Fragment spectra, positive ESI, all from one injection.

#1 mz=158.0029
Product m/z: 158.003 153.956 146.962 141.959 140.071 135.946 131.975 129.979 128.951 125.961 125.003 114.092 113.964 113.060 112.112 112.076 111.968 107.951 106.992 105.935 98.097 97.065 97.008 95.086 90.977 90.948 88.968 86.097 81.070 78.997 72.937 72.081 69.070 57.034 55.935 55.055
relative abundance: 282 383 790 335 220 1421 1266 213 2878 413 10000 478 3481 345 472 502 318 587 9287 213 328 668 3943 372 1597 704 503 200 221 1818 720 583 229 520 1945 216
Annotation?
No confident match or formula. Retention 3.0 min.

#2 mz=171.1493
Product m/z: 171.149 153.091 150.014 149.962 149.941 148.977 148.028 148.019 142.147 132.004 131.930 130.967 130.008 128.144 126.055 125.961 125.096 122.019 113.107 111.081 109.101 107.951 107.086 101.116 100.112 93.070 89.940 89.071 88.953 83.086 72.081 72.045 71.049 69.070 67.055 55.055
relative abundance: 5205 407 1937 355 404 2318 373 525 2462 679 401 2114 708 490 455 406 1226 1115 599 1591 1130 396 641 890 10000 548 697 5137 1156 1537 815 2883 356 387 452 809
label: [C9H19N2O+ (precursor)] - - - - - - - - - - - - [C8H18N+ loss of HNCO] - - [C8H13O+ loss of CH6N2] - [C6H13N2+ loss of C3H6O] [C7H11O+ loss of C2H8N2] [C8H13+ loss of CH6N2O] - [C8H11+ loss of CH8N2O] - [C6H14N+ loss of C3H5NO] [C7H9+ loss of C2H10N2O] - [C3H9N2O+ loss of C6H10] - [C6H11+ loss of C3H8N2O] [C4H10N+ loss of C5H9NO] [C3H6NO+ loss of C6H13N] - - [C5H7+ loss of C4H12N2O] [C4H7+ loss of C5H12N2O]
What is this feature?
C9H19N2O+; most likely C9H18N2O as [M+H]+. No structure assigned. Retention 3.1 min.

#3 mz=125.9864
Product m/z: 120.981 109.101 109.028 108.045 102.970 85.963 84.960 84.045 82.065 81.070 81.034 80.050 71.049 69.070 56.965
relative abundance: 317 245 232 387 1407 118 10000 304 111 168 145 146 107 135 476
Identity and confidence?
Probably not a sample metabolite as such: calcium adduct ion, CaC3H4NO2+. Retention 2.9 min.

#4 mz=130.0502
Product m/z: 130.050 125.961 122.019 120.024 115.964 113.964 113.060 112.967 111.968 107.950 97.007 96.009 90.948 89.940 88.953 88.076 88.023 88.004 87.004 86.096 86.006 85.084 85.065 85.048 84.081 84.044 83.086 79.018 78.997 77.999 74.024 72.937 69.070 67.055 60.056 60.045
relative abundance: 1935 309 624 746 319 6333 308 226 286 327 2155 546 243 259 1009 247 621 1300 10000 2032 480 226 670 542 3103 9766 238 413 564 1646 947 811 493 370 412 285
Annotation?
C5H8NO3+; most likely C5H7NO3 as [M+H]+. No structure assigned. Much of the strong signal is not assigned to this ion. Retention 3.0 min.

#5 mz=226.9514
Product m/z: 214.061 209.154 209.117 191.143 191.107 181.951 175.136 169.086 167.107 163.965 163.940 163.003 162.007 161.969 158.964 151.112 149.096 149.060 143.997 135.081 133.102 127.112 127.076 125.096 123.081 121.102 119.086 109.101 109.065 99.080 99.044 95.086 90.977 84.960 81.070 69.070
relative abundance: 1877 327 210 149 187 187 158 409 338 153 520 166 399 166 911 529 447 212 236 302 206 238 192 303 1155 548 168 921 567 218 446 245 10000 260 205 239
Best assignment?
No confident match or formula. Retention 3.0 min.

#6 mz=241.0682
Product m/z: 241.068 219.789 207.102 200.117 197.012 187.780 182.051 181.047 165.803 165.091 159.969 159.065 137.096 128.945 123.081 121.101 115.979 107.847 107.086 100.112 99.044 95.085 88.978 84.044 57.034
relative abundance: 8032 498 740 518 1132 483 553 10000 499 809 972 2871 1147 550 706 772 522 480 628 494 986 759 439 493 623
label: [C9H14NaO6+ (precursor)] - - - - - - [C7H10NaO4+ loss of C2H4O2] - - - [C7H11O4+ loss of C2H3NaO2] - - [C8H11O+ loss of CH3NaO5] - - - - - [C5H7O2+ loss of C4H7NaO4] [C7H11+ loss of C2H3NaO6] - - [C3H5O+ loss of C6H9NaO5]
What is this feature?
[M+Na]+ of C9H14O6; a weak lead is triacetin, CC(=O)OCC(COC(C)=O)OC(C)=O or something close to it. Retention 2.9 min.
Chance of each structure for C9H14O6 [M+Na]+: triacetin, CC(=O)OCC(COC(C)=O)OC(C)=O 0.43 | dimethyl 3-acetyloxypentanedioate, COC(=O)CC(CC(=O)OC)OC(C)=O 0.06 | other 0.51

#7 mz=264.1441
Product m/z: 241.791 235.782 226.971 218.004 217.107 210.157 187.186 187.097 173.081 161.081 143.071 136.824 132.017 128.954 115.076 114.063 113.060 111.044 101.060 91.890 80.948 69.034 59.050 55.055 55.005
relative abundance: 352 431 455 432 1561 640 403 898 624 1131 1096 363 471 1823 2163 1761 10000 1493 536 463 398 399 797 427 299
label: - - - - [C10H17O5+ loss of CH5NO] - - [C9H15O4+ loss of C2H7NO2] [C8H13O4+ loss of C3H9NO2] [C7H13O4+ loss of C4H9NO2] [C7H11O3+ loss of C4H11NO3] - - - [C6H11O2+ loss of C5H11NO4] - [C6H9O2+ loss of C5H13NO4] [C6H7O2+ loss of C5H15NO4] [C5H9O2+ loss of C6H13NO4] - - - [C3H7O+] [C4H7+] -
What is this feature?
Best ion formula, uncertain: C11H22NO6+. Retention 2.9 min.
Chance of each structure for C11H18O6 [M+NH4]+: 6-O-(1,3-dioxan-5-yl) 1-O-methyl hexanedioate, COC(=O)CCCCC(=O)OC1COCOC1 0.31 | other 0.69

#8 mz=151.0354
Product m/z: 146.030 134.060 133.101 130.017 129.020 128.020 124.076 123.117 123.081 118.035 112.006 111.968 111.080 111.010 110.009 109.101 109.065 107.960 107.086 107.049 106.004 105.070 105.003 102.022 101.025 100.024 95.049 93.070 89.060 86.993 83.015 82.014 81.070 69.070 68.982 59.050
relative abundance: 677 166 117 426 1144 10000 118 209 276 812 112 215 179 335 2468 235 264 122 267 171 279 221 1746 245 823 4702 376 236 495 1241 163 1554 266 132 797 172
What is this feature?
Probably not a sample metabolite as such: magnesium adduct ion, MgC5H7N2O2+. Retention 3.1 min.

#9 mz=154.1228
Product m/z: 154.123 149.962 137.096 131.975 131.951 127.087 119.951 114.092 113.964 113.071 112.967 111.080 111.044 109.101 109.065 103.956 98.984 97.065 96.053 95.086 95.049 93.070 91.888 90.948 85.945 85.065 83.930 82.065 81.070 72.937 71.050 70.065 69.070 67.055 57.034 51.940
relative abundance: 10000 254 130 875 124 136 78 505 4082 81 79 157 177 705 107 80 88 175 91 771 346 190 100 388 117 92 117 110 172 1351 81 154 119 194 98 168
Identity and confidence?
Reads as inorganic or metal-containing ion. Retention 3.1 min.

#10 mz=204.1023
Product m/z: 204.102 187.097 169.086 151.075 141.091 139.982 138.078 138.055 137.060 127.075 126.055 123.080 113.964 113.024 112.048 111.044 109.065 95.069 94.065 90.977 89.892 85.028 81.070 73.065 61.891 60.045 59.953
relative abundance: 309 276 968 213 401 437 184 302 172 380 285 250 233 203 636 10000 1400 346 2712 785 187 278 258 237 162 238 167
label: [C12H14NO2+ (precursor)] - - - - - - - - - - - - - - [C6H7O2+ loss of C6H7N] [C7H9O+ loss of C5H5NO] - [C6H8N+ loss of C6H6O2] - - - - - - - -
Which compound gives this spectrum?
C12H14NO2+; most likely C12H13NO2 as [M+H]+. No structure assigned. Retention 3.0 min.
Chance of each structure for C12H13NO2 [M+H]+: [5-(anilinomethyl)furan-2-yl]methanol, OCc1ccc(CNc2ccccc2)o1 0.11 | other 0.89

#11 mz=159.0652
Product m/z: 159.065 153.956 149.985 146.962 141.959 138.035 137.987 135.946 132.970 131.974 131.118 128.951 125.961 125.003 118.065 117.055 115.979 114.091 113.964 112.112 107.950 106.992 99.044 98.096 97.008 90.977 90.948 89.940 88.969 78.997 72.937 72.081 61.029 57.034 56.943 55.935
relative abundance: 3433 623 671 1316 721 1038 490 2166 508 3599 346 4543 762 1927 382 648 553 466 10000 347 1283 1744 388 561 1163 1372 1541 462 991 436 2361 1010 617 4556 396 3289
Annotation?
Ion formula C7H11O4+; adduct and structure open. This scan alone may not settle the call. Much of the strong signal is not assigned to this ion. Retention 2.9 min.

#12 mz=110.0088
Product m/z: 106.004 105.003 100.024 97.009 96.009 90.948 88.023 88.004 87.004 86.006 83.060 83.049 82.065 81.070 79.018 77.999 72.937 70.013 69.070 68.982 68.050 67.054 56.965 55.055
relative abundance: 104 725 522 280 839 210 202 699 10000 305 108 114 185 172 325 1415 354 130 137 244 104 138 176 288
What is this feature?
Probably not a sample metabolite as such: magnesium adduct ion, MgC3H4NO2+. Retention 3.0 min.

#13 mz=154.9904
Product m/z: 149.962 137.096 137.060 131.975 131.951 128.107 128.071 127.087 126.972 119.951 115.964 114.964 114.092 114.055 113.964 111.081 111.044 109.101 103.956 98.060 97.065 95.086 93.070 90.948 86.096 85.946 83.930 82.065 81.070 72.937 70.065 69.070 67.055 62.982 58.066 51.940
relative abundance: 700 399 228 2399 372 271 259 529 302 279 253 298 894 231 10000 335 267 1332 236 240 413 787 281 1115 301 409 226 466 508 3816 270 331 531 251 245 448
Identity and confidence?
Probably not a sample metabolite as such: iron adduct ion, FeC4H7N2O+. Retention 2.9 min.

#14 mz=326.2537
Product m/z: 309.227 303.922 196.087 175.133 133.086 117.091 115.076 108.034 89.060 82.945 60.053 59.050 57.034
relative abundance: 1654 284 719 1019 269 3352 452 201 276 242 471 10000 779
label: [C15H33O6+ loss of NH3] - - [C9H19O3+ loss of C6H17NO3] - [C6H13O2+] [C6H11O2+] - - - - [C3H7O+] [C3H5O+]
Identity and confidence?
[M+NH4]+ of C15H32O6, probably PPG (5), CC(O)COC(C)COC(C)COC(C)COC(C)CO. Class: Organooxygen compounds. Retention 3.1 min.
Chance of each structure for C15H32O6 [M+NH4]+: PPG (5), CC(O)COC(C)COC(C)COC(C)COC(C)CO 0.70 | OCCCOCCCOCCCOCCCOCCCO 0.09 | CC(O)COCC(C)OC(C)COCC(C)OC(C)CO 0.03 | other 0.18

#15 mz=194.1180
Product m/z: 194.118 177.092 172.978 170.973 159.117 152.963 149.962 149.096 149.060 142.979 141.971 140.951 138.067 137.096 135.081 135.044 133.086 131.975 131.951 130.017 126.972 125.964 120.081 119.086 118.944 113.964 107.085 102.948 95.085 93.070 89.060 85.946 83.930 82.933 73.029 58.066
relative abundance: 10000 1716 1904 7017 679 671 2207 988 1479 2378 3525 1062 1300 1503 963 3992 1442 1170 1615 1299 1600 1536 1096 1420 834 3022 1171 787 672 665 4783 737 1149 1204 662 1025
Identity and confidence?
Best ion formula, uncertain: C11H16NO2+. This scan alone may not settle the call. Much of the strong signal is not assigned to this ion. Retention 2.9 min.

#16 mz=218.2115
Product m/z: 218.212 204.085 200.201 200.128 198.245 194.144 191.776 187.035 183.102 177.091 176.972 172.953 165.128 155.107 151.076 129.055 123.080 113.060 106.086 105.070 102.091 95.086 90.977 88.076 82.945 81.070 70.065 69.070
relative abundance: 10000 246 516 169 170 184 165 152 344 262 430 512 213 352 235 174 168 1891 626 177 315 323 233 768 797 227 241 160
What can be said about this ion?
Ion formula C12H28NO2+; adduct and structure open. Retention 3.1 min.

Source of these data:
Run details: a blank or control run
